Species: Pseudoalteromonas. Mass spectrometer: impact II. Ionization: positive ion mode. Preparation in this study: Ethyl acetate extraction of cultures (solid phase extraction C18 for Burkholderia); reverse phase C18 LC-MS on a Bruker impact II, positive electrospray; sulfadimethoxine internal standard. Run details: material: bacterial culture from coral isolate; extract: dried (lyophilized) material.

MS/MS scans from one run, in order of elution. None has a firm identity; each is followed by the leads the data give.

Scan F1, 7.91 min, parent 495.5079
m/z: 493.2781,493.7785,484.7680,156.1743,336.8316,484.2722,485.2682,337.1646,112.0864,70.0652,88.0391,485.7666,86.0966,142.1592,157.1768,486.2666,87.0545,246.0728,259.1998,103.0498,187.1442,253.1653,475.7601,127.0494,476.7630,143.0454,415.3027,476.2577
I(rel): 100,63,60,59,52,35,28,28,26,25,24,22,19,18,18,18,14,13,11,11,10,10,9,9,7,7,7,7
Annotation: By mass alone: 156.1743 C10H22N+, 112.0864 C5H10N3+, 70.0652 C4H8N+.

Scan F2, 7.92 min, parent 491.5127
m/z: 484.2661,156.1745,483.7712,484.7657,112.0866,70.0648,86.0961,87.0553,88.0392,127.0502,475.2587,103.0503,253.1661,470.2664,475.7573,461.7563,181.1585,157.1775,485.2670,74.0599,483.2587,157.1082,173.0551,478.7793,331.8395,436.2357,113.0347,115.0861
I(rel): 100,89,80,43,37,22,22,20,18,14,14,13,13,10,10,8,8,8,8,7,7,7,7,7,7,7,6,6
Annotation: By mass alone: 156.1745 C10H22N+, 112.0866 C5H10N3+, 70.0648 C4H8N+.

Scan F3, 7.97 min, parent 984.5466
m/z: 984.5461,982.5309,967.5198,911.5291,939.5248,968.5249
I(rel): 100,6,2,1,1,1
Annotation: Precursor loses NH3 to 967.5198, CH3NO to 939.5248.
